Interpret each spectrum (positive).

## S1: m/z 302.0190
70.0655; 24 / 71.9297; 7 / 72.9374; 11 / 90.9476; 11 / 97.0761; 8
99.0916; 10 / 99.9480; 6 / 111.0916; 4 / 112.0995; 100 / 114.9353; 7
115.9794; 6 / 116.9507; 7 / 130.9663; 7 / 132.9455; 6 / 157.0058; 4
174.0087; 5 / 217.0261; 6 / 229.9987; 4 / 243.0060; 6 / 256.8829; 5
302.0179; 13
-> Small ions: 99.0916 C5H11N2+, 97.0761 C5H9N2+, 70.0655 C4H8N+. It comes off at 308 s.

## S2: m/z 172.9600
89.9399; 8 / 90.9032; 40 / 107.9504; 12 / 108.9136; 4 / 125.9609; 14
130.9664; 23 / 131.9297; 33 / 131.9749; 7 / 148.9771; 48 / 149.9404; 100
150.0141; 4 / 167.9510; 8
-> Likely inorganic or metal-containing ion. (p = 0.80). It comes off at 307 s.

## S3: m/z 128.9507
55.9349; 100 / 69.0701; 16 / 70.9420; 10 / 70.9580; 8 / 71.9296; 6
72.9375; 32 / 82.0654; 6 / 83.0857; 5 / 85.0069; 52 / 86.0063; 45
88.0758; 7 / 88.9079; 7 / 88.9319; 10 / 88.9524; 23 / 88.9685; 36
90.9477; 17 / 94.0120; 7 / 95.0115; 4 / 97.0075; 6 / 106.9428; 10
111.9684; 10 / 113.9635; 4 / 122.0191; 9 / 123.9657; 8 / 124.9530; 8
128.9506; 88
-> Likely inorganic or metal-containing ion. (p = 0.80). It comes off at 283 s.

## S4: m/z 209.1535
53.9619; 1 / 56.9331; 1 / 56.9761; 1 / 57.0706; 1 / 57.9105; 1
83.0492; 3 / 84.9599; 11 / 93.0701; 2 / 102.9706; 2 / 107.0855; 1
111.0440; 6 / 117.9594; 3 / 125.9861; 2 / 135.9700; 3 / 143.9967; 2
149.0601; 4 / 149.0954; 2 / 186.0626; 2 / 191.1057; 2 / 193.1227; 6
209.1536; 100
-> Ion C13H21O2+, likely [M+H]+ of C13H20O2; structure open. It comes off at 308 s.

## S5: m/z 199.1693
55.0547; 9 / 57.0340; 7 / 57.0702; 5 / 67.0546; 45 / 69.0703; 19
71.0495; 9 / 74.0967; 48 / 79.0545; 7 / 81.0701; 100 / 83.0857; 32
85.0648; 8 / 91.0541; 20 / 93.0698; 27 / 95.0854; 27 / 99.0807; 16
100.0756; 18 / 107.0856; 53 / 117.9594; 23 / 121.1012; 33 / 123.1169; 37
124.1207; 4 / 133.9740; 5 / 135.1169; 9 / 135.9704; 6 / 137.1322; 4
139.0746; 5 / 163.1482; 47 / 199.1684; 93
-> Ion C12H23O2+, likely [M+H]+ of C12H22O2; structure open. (p = 0.87). It comes off at 293 s.
Peaks:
- 55.0547 = C4H7+
- 57.0340 = C3H5O+
- 57.0702 = C4H9+
- 67.0546 = C5H7+
- 69.0703 = C5H9+
- 71.0495 = C4H7O+
- 79.0545 = C6H7+
- 81.0701 = C6H9+
- 83.0857 = C6H11+
- 85.0648 = C5H9O+
- 91.0541 = C7H7+
- 93.0698 = C7H9+
- 95.0854 = C7H11+
- 99.0807 = C6H11O+
- 107.0856 = C8H11+
- 121.1012 = C9H13+
- 123.1169 = C9H15+
- 135.1169 = C10H15+
- 137.1322 = C10H17+
- 163.1482 = C12H19+
- 199.1684 = C12H23O2+ precursor

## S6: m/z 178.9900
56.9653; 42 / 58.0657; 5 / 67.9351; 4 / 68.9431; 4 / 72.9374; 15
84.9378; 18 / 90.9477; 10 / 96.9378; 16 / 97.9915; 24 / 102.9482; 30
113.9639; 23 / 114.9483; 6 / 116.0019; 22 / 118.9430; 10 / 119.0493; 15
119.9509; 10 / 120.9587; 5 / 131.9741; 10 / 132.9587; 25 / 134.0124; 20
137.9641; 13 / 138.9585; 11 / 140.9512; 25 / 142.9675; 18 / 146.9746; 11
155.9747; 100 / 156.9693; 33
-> Likely inorganic or metal-containing ion. (p = 0.80). It comes off at 290 s.

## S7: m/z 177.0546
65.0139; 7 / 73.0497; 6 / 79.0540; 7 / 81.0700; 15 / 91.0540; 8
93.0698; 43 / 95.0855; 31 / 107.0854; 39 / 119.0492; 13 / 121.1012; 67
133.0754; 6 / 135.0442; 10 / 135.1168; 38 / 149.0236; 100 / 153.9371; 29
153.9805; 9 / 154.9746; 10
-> Tentative composition C10H9O3+. It comes off at 301 s.

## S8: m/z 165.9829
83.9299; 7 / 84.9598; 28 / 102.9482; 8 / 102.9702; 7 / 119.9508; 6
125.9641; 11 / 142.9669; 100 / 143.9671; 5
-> Likely inorganic or metal-containing ion. (p = 0.80). It comes off at 304 s.

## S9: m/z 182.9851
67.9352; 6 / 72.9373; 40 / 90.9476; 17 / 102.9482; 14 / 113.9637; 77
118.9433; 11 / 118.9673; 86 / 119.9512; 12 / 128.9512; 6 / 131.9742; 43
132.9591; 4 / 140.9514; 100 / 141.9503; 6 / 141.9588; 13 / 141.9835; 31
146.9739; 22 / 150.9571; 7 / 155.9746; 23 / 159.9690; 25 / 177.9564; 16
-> Likely inorganic or metal-containing ion. (p = 0.80). It comes off at 285 s.

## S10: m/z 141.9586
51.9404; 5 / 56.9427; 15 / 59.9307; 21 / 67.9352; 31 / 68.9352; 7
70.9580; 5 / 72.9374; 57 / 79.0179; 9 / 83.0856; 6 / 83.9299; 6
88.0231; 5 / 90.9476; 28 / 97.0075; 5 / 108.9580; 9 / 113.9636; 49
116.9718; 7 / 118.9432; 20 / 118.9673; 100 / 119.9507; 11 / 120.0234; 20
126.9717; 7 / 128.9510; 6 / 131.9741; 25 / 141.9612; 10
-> Likely inorganic or metal-containing ion. (p = 0.80). It comes off at 299 s.

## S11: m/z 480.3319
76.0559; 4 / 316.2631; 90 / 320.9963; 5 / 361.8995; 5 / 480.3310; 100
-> Tentative composition C27H46NO6+. (p = 0.81). It comes off at 287 s.
Peaks:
- 316.2631 = C21H34NO+
- 480.3310 = C27H46NO6+ precursor

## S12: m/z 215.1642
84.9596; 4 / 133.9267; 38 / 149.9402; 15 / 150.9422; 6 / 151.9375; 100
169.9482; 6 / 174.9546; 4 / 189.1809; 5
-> Likely inorganic or metal-containing ion. (p = 0.80). It comes off at 282 s.

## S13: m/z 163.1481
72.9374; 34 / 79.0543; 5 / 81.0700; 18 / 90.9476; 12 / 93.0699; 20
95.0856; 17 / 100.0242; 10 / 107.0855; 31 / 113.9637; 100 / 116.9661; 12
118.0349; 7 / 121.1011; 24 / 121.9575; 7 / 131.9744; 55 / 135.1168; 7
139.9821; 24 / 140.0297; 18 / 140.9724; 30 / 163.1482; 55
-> The ion is C12H19+. This scan alone may not settle the call. Much of the strong signal is not assigned to this ion. It comes off at 294 s.

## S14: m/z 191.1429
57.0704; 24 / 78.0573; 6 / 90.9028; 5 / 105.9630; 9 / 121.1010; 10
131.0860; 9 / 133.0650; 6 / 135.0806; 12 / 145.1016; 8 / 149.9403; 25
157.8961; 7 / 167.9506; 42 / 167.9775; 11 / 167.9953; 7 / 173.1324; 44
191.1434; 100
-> Ion C13H19O+, likely [M+H]+ of C13H18O; structure open. Class: Benzene and substituted derivatives. This scan alone may not settle the call. (p = 0.82). It comes off at 293 s.
Peaks:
- 57.0704 = C4H9+
- 121.1010 = C9H13+
- 131.0860 = C10H11+
- 133.0650 = C9H9O+
- 135.0806 = C9H11O+
- 145.1016 = C11H13+
- 173.1324 = C13H17+
- 191.1434 = C13H19O+ precursor

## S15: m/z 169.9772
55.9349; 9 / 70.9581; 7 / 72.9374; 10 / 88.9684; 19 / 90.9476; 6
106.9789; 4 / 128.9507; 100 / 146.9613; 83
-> Likely inorganic or metal-containing ion. (p = 0.80). It comes off at 300 s.

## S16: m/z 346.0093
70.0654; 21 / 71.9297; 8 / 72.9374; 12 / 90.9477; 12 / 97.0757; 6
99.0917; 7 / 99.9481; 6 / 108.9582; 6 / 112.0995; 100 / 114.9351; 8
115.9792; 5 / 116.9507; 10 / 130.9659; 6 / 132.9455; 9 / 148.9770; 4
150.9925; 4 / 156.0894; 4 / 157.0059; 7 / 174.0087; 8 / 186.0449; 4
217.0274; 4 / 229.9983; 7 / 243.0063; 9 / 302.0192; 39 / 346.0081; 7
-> Reads as iron adduct ion (FeC10H14N2O8+). (p = 0.67). It comes off at 308 s.

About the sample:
Organism or sample type: Rattus norvegicus
Instrument: Q Exactive
Study design: Rat plasma metabolomics from a sleep study in Sprague-Dawley rats. Design crosses diet (prebiotic vs control chow), circadian disruption (CDR vs normal light-dark cycle) and social defeat (SD vs home cage control).
Preparation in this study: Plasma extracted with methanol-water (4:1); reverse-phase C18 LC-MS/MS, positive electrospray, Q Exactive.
Latitude and longitude as deposited: 40.10 N, 102.50 W
Time: day 60
Method: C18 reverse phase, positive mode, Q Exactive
Extract: methanol-water (4:1)
Strain: Sprague-Dawley
Treatment: prebiotic diet
Light cycle: circadian disruption
Material: blood plasma
Data set: ONR Primary - Rat - plasma
Accession: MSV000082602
